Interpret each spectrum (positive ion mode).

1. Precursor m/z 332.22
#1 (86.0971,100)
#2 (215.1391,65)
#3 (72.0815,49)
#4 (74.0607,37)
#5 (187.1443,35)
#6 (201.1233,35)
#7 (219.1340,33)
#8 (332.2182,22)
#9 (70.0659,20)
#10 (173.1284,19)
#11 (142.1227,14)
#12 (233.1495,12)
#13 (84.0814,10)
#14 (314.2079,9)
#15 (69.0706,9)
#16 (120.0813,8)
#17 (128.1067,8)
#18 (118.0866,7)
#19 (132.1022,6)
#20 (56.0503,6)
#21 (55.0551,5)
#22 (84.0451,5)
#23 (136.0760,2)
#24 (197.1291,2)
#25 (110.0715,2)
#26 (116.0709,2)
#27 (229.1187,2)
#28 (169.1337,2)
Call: Small ions: 142.1227 C8H16NO+, 132.1022 C6H14NO2+, 120.0813 C8H10N+, 118.0866 C5H12NO2+, 86.0971 C5H12N+, 84.0814 C5H10N+. Commonly read as 86.0971 (leucine or isoleucine immonium), though other structures fit. Retention time: 1.9 min.

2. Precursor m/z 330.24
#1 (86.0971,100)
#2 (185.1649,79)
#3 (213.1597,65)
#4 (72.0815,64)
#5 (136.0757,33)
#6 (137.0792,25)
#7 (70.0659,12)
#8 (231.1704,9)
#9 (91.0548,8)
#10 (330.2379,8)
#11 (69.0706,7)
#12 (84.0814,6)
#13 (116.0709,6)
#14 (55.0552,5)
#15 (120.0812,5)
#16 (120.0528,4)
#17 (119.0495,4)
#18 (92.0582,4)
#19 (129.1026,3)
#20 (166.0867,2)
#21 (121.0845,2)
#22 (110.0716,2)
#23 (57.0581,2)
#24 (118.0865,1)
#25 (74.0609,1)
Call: Small ions: 136.0757 C8H10NO+, 120.0812 C8H10N+, 116.0709 C5H10NO2+, 91.0548 C7H7+, 86.0971 C5H12N+, 84.0814 C5H10N+. Commonly read as 136.0757 (tyrosine immonium), 86.0971 (leucine or isoleucine immonium), though other structures fit. Retention time: 1.9 min.

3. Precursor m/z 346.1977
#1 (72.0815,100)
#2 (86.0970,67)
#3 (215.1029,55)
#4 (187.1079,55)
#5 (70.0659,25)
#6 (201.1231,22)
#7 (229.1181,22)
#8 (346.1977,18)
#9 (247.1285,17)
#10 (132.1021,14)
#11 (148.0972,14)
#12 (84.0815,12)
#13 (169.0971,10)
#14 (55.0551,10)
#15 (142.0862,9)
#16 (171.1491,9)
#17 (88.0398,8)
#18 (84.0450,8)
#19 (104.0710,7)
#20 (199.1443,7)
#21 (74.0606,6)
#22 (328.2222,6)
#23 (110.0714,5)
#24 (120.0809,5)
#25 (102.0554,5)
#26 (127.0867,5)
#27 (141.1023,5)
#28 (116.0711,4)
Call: Small ions: 171.1491 C9H19N2O+, 169.0971 C8H13N2O2+, 148.0972 C6H14NO3+, 142.0862 C7H12NO2+, 132.1021 C6H14NO2+, 120.0809 C8H10N+, 110.0714 C5H8N3+, 104.0710 C4H10NO2+, 88.0398 C3H6NO2+, 86.0970 C5H12N+, 84.0450 C4H6NO+, 74.0606 C3H8NO+. Commonly read as 86.0970 (leucine or isoleucine immonium), though other structures fit. Retention time: 1.9 min.

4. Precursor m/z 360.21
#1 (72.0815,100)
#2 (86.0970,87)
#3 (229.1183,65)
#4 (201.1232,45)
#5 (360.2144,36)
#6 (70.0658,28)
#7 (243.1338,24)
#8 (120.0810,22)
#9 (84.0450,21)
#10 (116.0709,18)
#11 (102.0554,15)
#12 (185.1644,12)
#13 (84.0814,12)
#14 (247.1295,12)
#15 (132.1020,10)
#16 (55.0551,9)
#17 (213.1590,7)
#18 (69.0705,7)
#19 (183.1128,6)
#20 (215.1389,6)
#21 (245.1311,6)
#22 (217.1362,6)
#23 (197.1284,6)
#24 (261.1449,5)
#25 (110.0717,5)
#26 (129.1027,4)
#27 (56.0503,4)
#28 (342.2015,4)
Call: Small ions: 132.1020 C6H14NO2+, 120.0810 C8H10N+, 116.0709 C5H10NO2+, 110.0717 C5H8N3+, 102.0554 C4H8NO2+, 86.0970 C5H12N+, 84.0814 C5H10N+, 84.0450 C4H6NO+. Commonly read as 120.0810 (phenylalanine immonium), 86.0970 (leucine or isoleucine immonium), 84.0450 (glutamate or glutamine fragment), though other structures fit. Retention time: 1.9 min.

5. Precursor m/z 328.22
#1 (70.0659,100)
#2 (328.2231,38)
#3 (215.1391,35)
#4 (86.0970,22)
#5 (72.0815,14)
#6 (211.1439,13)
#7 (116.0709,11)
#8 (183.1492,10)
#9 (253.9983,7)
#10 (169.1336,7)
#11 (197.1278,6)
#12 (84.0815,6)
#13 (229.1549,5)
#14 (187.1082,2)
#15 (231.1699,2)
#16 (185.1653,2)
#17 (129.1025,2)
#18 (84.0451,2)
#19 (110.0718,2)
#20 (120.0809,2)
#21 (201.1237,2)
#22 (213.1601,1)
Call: Small ions: 116.0709 C5H10NO2+, 86.0970 C5H12N+. Commonly read as 86.0970 (leucine or isoleucine immonium), though other structures fit. Retention time: 2.0 min.

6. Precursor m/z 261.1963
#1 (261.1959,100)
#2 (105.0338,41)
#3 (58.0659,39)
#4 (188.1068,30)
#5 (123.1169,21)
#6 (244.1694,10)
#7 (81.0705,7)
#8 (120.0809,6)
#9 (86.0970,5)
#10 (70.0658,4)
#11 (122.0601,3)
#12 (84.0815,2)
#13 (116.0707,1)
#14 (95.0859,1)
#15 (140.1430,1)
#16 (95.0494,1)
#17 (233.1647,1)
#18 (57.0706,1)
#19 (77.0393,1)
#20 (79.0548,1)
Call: Small ions: 123.1169 C9H15+, 122.0601 C7H8NO+, 120.0809 C8H10N+, 86.0970 C5H12N+, 81.0705 C6H9+. Retention time: 2.0 min.

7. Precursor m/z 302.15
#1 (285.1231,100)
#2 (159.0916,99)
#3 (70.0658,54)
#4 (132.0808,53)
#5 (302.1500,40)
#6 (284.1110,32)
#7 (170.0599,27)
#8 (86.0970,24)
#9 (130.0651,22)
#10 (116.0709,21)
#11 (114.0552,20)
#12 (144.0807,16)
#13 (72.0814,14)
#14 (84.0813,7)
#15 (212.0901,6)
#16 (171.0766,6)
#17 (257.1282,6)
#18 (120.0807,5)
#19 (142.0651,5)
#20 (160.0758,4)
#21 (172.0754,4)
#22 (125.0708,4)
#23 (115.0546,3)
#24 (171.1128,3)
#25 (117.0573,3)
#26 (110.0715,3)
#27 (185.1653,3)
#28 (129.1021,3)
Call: Small ions: 171.0766 C7H11N2O3+, 159.0916 C10H11N2+, 144.0807 C10H10N+, 132.0808 C9H10N+, 130.0651 C9H8N+, 116.0709 C5H10NO2+, 114.0552 C5H8NO2+, 86.0970 C5H12N+, 84.0813 C5H10N+. Commonly read as 159.0916 (tryptophan immonium), 130.0651 (indole methylene), 86.0970 (leucine or isoleucine immonium), though other structures fit. Retention time: 2.0 min.

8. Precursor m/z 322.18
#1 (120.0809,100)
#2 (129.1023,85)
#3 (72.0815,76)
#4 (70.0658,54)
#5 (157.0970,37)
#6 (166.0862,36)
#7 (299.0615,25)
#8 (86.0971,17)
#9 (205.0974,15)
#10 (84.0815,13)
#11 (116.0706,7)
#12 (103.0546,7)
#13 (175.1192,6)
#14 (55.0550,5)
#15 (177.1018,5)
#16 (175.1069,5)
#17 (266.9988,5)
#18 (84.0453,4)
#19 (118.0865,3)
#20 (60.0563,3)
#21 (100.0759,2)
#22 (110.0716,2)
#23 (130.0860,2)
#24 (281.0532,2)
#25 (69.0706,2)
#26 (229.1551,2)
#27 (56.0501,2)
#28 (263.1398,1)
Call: Small ions: 157.0970 C7H13N2O2+, 129.1023 C6H13N2O+, 120.0809 C8H10N+, 116.0706 C5H10NO2+, 103.0546 C8H7+. Commonly read as 120.0809 (phenylalanine immonium), though other structures fit. Retention time: 2.0 min.

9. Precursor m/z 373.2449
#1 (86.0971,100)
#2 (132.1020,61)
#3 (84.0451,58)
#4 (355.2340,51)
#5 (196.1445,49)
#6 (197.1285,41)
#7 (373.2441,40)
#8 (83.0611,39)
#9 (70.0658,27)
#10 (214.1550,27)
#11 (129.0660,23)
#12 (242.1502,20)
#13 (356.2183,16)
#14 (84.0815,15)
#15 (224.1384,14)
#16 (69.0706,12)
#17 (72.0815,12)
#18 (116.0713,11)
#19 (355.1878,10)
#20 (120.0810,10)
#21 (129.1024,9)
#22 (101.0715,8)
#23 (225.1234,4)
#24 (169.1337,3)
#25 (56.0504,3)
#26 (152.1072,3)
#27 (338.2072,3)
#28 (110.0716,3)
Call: Small ions: 132.1020 C6H14NO2+, 129.1024 C6H13N2O+, 129.0660 C5H9N2O2+, 120.0810 C8H10N+, 116.0713 C5H10NO2+, 101.0715 C4H9N2O+. Retention time: 2.0 min.

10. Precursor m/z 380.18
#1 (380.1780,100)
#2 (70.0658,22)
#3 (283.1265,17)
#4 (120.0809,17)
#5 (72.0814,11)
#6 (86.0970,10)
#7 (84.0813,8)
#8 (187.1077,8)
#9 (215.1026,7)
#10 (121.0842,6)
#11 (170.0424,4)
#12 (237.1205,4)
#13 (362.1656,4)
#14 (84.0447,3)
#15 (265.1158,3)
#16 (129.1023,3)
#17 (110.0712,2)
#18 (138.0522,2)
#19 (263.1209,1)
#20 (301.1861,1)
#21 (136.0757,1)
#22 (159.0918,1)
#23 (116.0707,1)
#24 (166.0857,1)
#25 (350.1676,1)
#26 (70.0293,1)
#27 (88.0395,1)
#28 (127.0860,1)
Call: Small ions: 136.0757 C8H10NO+, 129.1023 C6H13N2O+, 120.0809 C8H10N+, 110.0712 C5H8N3+, 86.0970 C5H12N+, 84.0813 C5H10N+, 84.0447 C4H6NO+. Commonly read as 120.0809 (phenylalanine immonium), 86.0970 (leucine or isoleucine immonium), 84.0813 (lysine or pipecolate immonium), though other structures fit. Retention time: 2.1 min.

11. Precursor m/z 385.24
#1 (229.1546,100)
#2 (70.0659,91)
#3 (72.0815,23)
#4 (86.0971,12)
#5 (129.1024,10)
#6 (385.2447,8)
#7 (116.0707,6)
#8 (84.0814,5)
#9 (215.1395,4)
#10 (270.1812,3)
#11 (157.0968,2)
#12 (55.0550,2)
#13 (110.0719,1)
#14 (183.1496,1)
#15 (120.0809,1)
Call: Small ions: 129.1024 C6H13N2O+, 116.0707 C5H10NO2+. Retention time: 2.1 min.

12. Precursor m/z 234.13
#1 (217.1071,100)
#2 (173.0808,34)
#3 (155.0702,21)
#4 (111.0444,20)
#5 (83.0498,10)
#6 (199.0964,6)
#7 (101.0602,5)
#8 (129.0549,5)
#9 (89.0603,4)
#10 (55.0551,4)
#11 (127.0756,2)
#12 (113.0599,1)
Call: Not annotated. Retention time: 2.1 min.

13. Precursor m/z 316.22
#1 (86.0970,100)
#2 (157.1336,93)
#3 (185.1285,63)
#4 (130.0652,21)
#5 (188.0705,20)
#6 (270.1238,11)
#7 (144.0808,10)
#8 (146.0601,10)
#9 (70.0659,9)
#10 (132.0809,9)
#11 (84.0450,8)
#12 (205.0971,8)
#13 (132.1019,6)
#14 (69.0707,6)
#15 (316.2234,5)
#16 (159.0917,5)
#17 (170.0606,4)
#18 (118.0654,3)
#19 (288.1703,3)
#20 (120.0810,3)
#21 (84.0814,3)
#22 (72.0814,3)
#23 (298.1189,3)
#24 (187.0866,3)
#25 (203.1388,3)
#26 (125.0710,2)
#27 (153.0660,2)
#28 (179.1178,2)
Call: Small ions: 132.1019 C6H14NO2+, 86.0970 C5H12N+, 84.0450 C4H6NO+. Commonly read as 86.0970 (leucine or isoleucine immonium), though other structures fit. Retention time: 2.1 min.

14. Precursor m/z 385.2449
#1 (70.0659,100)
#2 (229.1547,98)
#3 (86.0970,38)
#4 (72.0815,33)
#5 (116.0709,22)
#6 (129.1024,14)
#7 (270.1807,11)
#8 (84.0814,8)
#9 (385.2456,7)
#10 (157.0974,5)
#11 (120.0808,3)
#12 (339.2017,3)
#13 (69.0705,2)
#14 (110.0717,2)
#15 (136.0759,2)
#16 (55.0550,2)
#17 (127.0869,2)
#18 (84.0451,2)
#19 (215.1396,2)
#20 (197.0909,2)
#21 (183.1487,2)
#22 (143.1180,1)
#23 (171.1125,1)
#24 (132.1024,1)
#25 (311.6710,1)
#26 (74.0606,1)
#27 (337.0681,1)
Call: Small ions: 129.1024 C6H13N2O+, 116.0709 C5H10NO2+, 86.0970 C5H12N+. Commonly read as 86.0970 (leucine or isoleucine immonium), though other structures fit. Retention time: 2.1 min.

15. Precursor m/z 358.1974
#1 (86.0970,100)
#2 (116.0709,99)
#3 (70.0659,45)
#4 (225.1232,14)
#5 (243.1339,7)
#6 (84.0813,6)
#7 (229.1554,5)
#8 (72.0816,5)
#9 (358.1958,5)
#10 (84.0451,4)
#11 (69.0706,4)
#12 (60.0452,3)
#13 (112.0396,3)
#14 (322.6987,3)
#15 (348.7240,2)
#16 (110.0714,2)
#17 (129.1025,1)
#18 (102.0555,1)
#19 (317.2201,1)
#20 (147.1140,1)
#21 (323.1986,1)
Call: Small ions: 116.0709 C5H10NO2+, 86.0970 C5H12N+, 84.0813 C5H10N+. Commonly read as 86.0970 (leucine or isoleucine immonium), though other structures fit. Retention time: 2.1 min.

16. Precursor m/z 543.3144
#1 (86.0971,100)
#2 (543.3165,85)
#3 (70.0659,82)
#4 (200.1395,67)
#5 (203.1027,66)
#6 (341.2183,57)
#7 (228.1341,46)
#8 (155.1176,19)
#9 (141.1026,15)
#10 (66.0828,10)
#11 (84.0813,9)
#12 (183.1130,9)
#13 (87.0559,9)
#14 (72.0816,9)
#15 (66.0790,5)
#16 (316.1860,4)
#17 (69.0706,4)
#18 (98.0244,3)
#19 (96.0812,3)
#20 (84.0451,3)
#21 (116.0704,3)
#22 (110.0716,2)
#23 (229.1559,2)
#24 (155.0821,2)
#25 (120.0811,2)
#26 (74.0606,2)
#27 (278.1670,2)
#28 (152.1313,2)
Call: Small ions: 141.1026 C7H13N2O+, 87.0559 C3H7N2O+, 86.0971 C5H12N+, 84.0813 C5H10N+. Commonly read as 86.0971 (leucine or isoleucine immonium), though other structures fit. Retention time: 2.1 min.

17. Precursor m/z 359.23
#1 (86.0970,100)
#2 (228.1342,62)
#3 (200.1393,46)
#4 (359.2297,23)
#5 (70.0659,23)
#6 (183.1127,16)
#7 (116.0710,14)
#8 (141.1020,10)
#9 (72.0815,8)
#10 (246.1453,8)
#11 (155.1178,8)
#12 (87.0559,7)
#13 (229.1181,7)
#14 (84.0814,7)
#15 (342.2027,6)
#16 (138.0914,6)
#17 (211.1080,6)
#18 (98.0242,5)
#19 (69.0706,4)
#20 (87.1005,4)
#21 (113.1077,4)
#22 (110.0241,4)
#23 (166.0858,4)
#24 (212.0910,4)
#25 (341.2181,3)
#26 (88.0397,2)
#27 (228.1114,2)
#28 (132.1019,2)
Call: Small ions: 155.1178 C8H15N2O+, 138.0914 C8H12NO+, 116.0710 C5H10NO2+, 98.0242 C4H4NO2+, 86.0970 C5H12N+, 84.0814 C5H10N+. Commonly read as 86.0970 (leucine or isoleucine immonium), though other structures fit. Retention time: 2.1 min.

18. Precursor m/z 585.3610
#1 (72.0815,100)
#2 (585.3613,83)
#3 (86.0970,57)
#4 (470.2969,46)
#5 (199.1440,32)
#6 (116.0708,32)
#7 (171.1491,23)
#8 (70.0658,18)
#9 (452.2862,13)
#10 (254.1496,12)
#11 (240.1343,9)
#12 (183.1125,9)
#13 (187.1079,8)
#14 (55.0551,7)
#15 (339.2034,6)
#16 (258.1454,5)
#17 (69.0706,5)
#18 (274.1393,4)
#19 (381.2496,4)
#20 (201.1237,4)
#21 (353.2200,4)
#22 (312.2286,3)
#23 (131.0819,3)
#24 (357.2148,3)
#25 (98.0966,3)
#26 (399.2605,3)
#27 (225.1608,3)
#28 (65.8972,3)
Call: Small ions: 171.1491 C9H19N2O+, 116.0708 C5H10NO2+, 86.0970 C5H12N+. Commonly read as 86.0970 (leucine or isoleucine immonium), though other structures fit. Retention time: 2.2 min.

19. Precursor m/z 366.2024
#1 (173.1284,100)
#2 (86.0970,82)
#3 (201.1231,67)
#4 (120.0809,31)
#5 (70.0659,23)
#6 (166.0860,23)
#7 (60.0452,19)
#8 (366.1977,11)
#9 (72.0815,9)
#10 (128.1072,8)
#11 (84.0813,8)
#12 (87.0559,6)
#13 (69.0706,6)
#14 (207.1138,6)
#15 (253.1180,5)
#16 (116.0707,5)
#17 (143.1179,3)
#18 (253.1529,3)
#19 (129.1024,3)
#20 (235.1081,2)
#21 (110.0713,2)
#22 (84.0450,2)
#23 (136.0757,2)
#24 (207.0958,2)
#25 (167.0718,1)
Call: Small ions: 173.1284 C8H17N2O2+, 128.1072 C7H14NO+, 120.0809 C8H10N+, 116.0707 C5H10NO2+, 87.0559 C3H7N2O+, 86.0970 C5H12N+, 84.0813 C5H10N+. Commonly read as 120.0809 (phenylalanine immonium), 86.0970 (leucine or isoleucine immonium), though other structures fit. Retention time: 2.2 min.

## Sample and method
Species: Arthrinium phaeospermum
MS platform: Q Exactive Plus
Study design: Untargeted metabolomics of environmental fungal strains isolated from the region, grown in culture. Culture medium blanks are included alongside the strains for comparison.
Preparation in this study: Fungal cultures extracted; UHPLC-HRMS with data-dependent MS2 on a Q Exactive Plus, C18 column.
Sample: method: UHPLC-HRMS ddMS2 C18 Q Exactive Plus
Title: environmental fungi dataset 01
